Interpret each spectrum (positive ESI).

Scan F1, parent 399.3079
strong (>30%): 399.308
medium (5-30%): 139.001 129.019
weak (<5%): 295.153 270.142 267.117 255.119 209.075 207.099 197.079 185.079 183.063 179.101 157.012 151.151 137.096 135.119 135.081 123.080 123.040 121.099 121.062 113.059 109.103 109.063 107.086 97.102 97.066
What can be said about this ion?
Low-mass fragments fit 135.081 C9H11O+, 107.086 C8H11+. Retention 339 s.

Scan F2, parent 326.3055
strong (>30%): 309.281 308.295 [C20H38NO+ loss of H2O] 135.116 [C10H15+ loss of C10H25NO2] 121.101 [C9H13+] 95.085 [C7H11+]
medium (5-30%): 326.308 [C20H40NO2+ (precursor)] 310.278 265.249 247.240 [C18H31+ loss of C2H9NO2] 193.084 151.145 149.132 [C11H17+ loss of C9H23NO2] 125.062 123.117 [C9H15+] 123.079 [C8H11O+] 111.081 [C7H11O+] 109.100 [C8H13+] 107.085 [C8H11+] 97.101 [C7H13+] 97.063 93.070 [C7H9+] 83.086 [C6H11+] 81.070 [C6H9+] 69.070 [C5H9+] 62.060 [C2H8NO+]
weak (<5%): 255.117 108.089 79.053 [C6H7+]
Best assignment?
Tentatively the lipid NAE 18:1 (C20H39NO2, [M+H]+). Retention 348 s.

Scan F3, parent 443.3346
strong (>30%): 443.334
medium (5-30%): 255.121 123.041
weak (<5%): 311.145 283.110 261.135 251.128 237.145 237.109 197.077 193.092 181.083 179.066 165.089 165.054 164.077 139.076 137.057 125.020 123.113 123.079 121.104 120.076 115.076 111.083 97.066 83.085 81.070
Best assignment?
Low-mass fragments fit 115.076 C6H11O2+, 83.085 C6H11+, 81.070 C6H9+. Retention 350 s.

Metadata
Sample origin: Talaromyces minioluteus
Instrument: impact HD
Study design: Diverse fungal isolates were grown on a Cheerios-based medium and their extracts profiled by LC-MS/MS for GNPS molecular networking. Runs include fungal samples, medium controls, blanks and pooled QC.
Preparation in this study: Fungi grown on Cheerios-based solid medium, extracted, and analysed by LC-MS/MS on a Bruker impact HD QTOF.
Medium: Cheerios-based medium
Material: fungal culture extract
Dataset: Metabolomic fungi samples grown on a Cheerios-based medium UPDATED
